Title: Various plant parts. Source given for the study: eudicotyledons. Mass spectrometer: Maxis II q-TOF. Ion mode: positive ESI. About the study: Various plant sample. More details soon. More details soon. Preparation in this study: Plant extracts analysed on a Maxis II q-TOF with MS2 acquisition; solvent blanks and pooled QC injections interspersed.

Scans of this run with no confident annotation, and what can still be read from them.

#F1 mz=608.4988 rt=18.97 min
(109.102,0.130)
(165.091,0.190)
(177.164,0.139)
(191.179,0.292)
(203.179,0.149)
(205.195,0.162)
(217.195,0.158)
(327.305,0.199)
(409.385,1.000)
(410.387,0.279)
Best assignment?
Ion formula probably C38H67NNaO3+. Another ion of the same compound would help confirm this.
Peaks:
  m/z 109.102 C8H13+
  m/z 165.091 C10H13O2+
  m/z 177.164 C13H21+
  m/z 203.179 C15H23+
  m/z 205.195 C15H25+
  m/z 217.195 C16H25+
  m/z 409.385 C30H49+ (C8H18NNaO3 lost)

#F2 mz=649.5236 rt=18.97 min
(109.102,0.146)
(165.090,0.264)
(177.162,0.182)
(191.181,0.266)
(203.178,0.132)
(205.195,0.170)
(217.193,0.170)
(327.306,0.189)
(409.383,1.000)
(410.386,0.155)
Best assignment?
Small ions: 109.102 C8H13+.

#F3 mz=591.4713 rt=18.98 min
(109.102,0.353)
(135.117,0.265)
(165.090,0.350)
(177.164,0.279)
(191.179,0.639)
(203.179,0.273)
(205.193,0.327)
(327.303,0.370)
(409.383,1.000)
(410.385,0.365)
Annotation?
Ion formula probably C38H64NaO3+. Another ion of the same compound would help confirm this.
Peaks:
  m/z 109.102 C8H13+
  m/z 165.090 C10H13O2+
  m/z 177.164 C13H21+

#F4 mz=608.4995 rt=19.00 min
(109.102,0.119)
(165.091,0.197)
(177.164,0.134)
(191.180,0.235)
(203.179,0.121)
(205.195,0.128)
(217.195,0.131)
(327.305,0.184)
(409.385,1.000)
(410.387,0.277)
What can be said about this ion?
Ion formula probably C38H67NNaO3+. Another ion of the same compound would help confirm this.
Peaks:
  m/z 109.102 C8H13+
  m/z 165.091 C10H13O2+
  m/z 177.164 C13H21+
  m/z 203.179 C15H23+
  m/z 217.195 C16H25+
  m/z 409.385 C30H49+ (C8H18NNaO3 lost)

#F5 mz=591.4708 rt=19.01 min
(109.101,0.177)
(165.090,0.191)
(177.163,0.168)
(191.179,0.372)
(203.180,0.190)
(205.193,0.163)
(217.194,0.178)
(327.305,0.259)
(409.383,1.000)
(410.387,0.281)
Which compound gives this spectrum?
Ion formula probably C38H64NaO3+. Another ion of the same compound would help confirm this.
Peaks:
  m/z 109.101 C8H13+
  m/z 165.090 C10H13O2+
  m/z 177.163 C13H21+
  m/z 203.180 C15H23+

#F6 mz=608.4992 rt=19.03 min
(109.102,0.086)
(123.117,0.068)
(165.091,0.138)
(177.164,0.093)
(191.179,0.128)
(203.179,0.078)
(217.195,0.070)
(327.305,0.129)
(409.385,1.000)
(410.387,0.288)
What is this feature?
Ion formula probably C38H67NNaO3+. Another ion of the same compound would help confirm this.
Peaks:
  m/z 109.102 C8H13+
  m/z 165.091 C10H13O2+
  m/z 177.164 C13H21+
  m/z 203.179 C15H23+
  m/z 217.195 C16H25+
  m/z 409.385 C30H49+ (C8H18NNaO3 lost)

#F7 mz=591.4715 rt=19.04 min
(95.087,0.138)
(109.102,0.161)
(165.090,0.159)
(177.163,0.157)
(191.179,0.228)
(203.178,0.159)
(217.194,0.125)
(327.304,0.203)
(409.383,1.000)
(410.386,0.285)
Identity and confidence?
Ion formula probably C38H64NaO3+. Another ion of the same compound would help confirm this.
Peaks:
  m/z 95.087 C7H11+
  m/z 109.102 C8H13+
  m/z 165.090 C10H13O2+

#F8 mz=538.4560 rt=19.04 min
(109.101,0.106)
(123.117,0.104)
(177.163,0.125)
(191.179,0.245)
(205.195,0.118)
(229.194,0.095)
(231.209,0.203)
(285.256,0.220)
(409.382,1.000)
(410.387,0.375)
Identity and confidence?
Candidate ion formulas, none certain: C36H60NO2+ (93% of fragment height). Small ions: 109.101 C8H13+.

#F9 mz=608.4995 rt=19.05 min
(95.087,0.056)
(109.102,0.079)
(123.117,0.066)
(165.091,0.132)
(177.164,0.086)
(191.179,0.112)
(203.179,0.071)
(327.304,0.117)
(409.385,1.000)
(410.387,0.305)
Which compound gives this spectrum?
Ion formula probably C38H67NNaO3+. Another ion of the same compound would help confirm this.
Peaks:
  m/z 109.102 C8H13+
  m/z 165.091 C10H13O2+
  m/z 177.164 C13H21+
  m/z 203.179 C15H23+
  m/z 409.385 C30H49+ (C8H18NNaO3 lost)

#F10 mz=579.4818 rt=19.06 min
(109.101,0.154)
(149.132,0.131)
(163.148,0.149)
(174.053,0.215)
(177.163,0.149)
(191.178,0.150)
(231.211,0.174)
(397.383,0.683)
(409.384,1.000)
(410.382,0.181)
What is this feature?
Small ions: 109.101 C8H13+.

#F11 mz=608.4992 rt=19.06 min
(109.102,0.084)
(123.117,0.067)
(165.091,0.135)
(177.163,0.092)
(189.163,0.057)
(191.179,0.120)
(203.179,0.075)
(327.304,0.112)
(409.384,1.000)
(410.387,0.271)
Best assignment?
Ion formula probably C38H67NNaO3+. Another ion of the same compound would help confirm this.
Peaks:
  m/z 109.102 C8H13+
  m/z 165.091 C10H13O2+
  m/z 177.163 C13H21+
  m/z 189.163 C14H21+

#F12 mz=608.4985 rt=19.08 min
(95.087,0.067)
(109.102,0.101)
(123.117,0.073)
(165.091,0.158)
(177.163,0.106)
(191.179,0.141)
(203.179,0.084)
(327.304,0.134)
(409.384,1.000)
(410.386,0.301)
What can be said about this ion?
Ion formula probably C38H67NNaO3+. Another ion of the same compound would help confirm this.
Peaks:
  m/z 95.087 C7H11+
  m/z 109.102 C8H13+
  m/z 165.091 C10H13O2+
  m/z 177.163 C13H21+

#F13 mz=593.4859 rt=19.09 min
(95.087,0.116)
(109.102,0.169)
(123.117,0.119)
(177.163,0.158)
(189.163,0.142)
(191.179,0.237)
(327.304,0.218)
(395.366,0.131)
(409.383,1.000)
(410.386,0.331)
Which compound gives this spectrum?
Ion formula probably C40H65O3+. A better scan would help confirm this.
Peaks:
  m/z 109.102 C8H13+
  m/z 177.163 C13H21+
  m/z 189.163 C14H21+
  m/z 327.304 C24H39+
  m/z 395.366 C29H47+ (C11H18O3 lost)
  m/z 409.383 C30H49+ (C10H16O3 lost)

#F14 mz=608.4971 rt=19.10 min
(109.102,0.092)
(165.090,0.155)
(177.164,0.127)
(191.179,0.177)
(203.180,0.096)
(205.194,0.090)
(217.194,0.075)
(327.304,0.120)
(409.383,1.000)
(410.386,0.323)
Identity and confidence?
Candidate ion formulas, none certain: C40H66NO3+ (100% of fragment height). Small ions: 109.102 C8H13+.

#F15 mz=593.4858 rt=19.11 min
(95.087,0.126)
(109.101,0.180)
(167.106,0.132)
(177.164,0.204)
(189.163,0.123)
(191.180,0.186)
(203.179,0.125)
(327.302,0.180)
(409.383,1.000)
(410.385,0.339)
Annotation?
Ion C40H65O3+, likely [M+H]+ of C40H64O3; structure open. A better scan would help confirm this.
Peaks:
  m/z 95.087 C7H11+
  m/z 109.101 C8H13+
  m/z 167.106 C10H15O2+
  m/z 177.164 C13H21+
  m/z 189.163 C14H21+
  m/z 203.179 C15H23+
  m/z 327.302 C24H39+
  m/z 409.383 C30H49+ (C10H16O3 lost)

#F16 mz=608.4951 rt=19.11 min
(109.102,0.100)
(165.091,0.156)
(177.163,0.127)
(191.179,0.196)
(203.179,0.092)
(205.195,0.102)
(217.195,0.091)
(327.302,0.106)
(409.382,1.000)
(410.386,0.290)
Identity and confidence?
Small ions: 109.102 C8H13+.

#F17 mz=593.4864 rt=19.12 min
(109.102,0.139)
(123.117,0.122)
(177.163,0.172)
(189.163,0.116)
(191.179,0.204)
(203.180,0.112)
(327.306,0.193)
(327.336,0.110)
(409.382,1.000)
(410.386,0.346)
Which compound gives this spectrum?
Ion C40H65O3+, likely [M+H]+ of C40H64O3; structure open. A better scan would help confirm this.
Peaks:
  m/z 109.102 C8H13+
  m/z 177.163 C13H21+
  m/z 189.163 C14H21+
  m/z 203.180 C15H23+
  m/z 327.306 C24H39+
  m/z 409.382 C30H49+ (C10H16O3 lost)

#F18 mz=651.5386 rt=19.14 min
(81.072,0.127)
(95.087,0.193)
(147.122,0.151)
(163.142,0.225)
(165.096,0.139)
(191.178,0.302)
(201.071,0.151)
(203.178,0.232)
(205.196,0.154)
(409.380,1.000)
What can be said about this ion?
Small ions: 95.087 C7H11+.

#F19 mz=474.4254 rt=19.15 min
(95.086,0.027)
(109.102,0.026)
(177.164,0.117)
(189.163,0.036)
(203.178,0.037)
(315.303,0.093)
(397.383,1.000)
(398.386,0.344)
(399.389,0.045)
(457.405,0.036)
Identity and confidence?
Ion formula probably C31H56NO2+. A better scan would help confirm this.
Peaks:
  m/z 177.164 C13H21+
  m/z 315.303 C23H39+ (C8H17NO2 lost)
  m/z 397.383 C29H49+ (C2H7NO2 lost)

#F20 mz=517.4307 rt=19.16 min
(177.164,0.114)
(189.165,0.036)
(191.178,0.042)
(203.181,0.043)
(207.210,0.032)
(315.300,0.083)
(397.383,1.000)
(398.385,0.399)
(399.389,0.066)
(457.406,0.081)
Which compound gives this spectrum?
Candidate ion formulas, none certain: C33H57O4+ (89% of fragment height).

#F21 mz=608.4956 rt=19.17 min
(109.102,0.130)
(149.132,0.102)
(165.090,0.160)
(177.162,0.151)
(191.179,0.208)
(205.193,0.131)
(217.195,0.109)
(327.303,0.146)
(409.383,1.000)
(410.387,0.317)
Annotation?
Small ions: 109.102 C8H13+.

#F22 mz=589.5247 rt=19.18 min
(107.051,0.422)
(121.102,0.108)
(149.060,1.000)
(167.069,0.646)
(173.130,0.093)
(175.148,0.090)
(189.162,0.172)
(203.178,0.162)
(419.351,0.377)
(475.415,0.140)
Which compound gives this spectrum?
Ion formula probably C37H69N2O3+. Another ion of the same compound would help confirm this.
Peaks:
  m/z 107.051 C7H7O+
  m/z 149.060 C9H9O2+
  m/z 167.069 C9H11O3+
  m/z 173.130 C8H17N2O2+
  m/z 189.162 C14H21+
  m/z 203.178 C15H23+
  m/z 419.351 C27H47O3+ (C10H22N2 lost)
  m/z 475.415 C31H55O3+ (C6H14N2 lost)

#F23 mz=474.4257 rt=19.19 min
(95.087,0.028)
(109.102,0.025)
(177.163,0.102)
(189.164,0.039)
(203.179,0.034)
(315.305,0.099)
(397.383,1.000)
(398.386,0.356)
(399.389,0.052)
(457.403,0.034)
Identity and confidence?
Ion formula probably C31H56NO2+. A better scan would help confirm this.
Peaks:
  m/z 177.163 C13H21+
  m/z 315.305 C23H39+ (C8H17NO2 lost)
  m/z 397.383 C29H49+ (C2H7NO2 lost)

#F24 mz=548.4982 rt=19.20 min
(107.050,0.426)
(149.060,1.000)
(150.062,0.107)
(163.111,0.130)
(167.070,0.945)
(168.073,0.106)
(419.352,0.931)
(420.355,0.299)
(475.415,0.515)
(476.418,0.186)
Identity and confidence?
[M+NH4]+ of C35H62O3; probably Irganox 1076, CCCCCCCCCCCCCCCCCCOC(=O)CCc1cc(C(C)(C)C)c(O)c(C(C)(C)C)c1 or a near isomer.
Peaks:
  m/z 107.050 C7H7O+
  m/z 149.060 C9H9O2+
  m/z 163.111 C11H15O+
  m/z 167.070 C9H11O3+
  m/z 419.352 C27H47O3+ (C8H19N lost)
  m/z 475.415 C31H55O3+ (C4H11N lost)
Candidates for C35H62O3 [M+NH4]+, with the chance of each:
  Irganox 1076, CCCCCCCCCCCCCCCCCCOC(=O)CCc1cc(C(C)(C)C)c(O)c(C(C)(C)C)c1 (0.71)
  octadecyl 3-(2,3-ditert-butyl-4-hydroxyphenyl)propanoate, CCCCCCCCCCCCCCCCCCOC(=O)CCc1ccc(O)c(C(C)(C)C)c1C(C)(C)C (0.05)
  none of these (0.24)

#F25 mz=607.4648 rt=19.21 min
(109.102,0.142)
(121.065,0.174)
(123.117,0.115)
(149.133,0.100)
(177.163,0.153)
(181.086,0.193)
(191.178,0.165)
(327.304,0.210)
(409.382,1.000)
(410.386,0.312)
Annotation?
Ion formula probably C40H63O4+. Another ion of the same compound would help confirm this.
Peaks:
  m/z 109.102 C8H13+
  m/z 121.065 C8H9O+
  m/z 177.163 C13H21+
  m/z 181.086 C10H13O3+
  m/z 327.304 C24H39+
  m/z 409.382 C30H49+ (C10H14O4 lost)

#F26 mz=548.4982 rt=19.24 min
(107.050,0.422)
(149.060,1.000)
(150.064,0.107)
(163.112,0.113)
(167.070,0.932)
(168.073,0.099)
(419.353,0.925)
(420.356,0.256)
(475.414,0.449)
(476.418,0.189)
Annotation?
[M+NH4]+ of C35H62O3; probably Irganox 1076, CCCCCCCCCCCCCCCCCCOC(=O)CCc1cc(C(C)(C)C)c(O)c(C(C)(C)C)c1 or a near isomer.
Peaks:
  m/z 107.050 C7H7O+
  m/z 149.060 C9H9O2+
  m/z 163.112 C11H15O+
  m/z 167.070 C9H11O3+
  m/z 419.353 C27H47O3+ (C8H19N lost)
  m/z 475.414 C31H55O3+ (C4H11N lost)
Candidates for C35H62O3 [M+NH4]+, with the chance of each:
  Irganox 1076, CCCCCCCCCCCCCCCCCCOC(=O)CCc1cc(C(C)(C)C)c(O)c(C(C)(C)C)c1 (0.72)
  octadecyl 3-(2,3-ditert-butyl-4-hydroxyphenyl)propanoate, CCCCCCCCCCCCCCCCCCOC(=O)CCc1ccc(O)c(C(C)(C)C)c1C(C)(C)C (0.05)
  none of these (0.23)

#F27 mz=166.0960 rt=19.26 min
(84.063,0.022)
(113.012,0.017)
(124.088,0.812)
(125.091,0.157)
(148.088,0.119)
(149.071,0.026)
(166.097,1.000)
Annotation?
Ion C8H12N3O+, likely [M+H]+ of C8H11N3O; structure open. A better scan would help confirm this.
Peaks:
  m/z 124.088 C6H10N3+ (C2H2O lost)
  m/z 148.088 C8H10N3+ (H2O lost)
  m/z 166.097 precursor

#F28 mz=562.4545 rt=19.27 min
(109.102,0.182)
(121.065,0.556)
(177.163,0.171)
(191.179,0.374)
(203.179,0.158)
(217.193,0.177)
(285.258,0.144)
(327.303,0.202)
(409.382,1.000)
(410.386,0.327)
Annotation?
Ion formula probably C38H60NO2+. Class: Prenol lipids.
Peaks:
  m/z 109.102 C8H13+
  m/z 121.065 C8H9O+
  m/z 177.163 C13H21+
  m/z 203.179 C15H23+
  m/z 217.193 C16H25+
  m/z 285.258 C21H33+
  m/z 327.303 C24H39+
  m/z 409.382 C30H49+ (C8H11NO2 lost)

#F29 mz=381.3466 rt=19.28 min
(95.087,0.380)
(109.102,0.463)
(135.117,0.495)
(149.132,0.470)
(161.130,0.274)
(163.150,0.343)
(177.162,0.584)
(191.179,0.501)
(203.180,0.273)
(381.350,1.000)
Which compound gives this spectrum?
The ion at 191.179 would be the monomer if this is a proton-bound dimer. Candidate ion formulas, none certain: C23H45N2O2+ (81% of fragment height). Small ions: 109.102 C8H13+, 95.087 C7H11+.

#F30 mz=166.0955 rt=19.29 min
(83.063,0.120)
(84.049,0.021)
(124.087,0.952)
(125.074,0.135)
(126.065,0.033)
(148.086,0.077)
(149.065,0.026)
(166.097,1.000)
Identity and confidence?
Ion formula probably C8H12N3O+. A better scan would help confirm this.
Peaks:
  m/z 124.087 C6H10N3+ (C2H2O lost)
  m/z 148.086 C8H10N3+ (H2O lost)
  m/z 166.097 precursor

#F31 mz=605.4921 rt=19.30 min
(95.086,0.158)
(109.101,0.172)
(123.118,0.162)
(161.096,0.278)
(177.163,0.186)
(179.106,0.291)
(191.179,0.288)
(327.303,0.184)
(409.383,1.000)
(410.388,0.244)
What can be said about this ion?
Candidate ion formulas, none certain: C41H65O3+ (100% of fragment height). Small ions: 95.086 C7H11+.

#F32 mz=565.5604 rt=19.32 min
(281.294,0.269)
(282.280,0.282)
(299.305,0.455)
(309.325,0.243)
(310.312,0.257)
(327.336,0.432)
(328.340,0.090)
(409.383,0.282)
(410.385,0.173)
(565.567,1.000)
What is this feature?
Tentatively N-[2-(hexadecanoylamino)ethyl]octadecanamide, CCCCCCCCCCCCCCCCCC(=O)NCCNC(=O)CCCCCCCCCCCCCCC or a related isomer (C36H72N2O2, [M+H]+). A better scan would help confirm this.
Peaks:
  m/z 281.294 C18H37N2+
  m/z 282.280 C18H36NO+
  m/z 299.305 C18H39N2O+
  m/z 309.325 C20H41N2+
  m/z 310.312 C20H40NO+
  m/z 327.336 C20H43N2O+
  m/z 409.383 C25H49N2O2+ (C11H24 lost)
  m/z 565.567 precursor
Candidates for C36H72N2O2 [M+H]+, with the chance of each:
  N-[2-(hexadecanoylamino)ethyl]octadecanamide, CCCCCCCCCCCCCCCCCC(=O)NCCNC(=O)CCCCCCCCCCCCCCC (0.69)
  none of these (0.31)

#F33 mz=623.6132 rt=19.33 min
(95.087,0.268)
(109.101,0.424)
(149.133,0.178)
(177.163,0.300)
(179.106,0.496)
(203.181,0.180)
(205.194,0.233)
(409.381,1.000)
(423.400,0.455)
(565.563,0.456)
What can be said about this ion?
Small ions: 95.087 C7H11+.

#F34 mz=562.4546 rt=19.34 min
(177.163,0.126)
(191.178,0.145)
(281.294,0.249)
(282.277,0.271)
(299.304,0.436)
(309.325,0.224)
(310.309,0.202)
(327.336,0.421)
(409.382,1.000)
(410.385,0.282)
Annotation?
Ion formula probably C38H60NO2+. A better scan would help confirm this.
Peaks:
  m/z 177.163 C13H21+
  m/z 282.277 C18H36NO+
  m/z 310.309 C20H40NO+
  m/z 409.382 C30H49+ (C8H11NO2 lost)
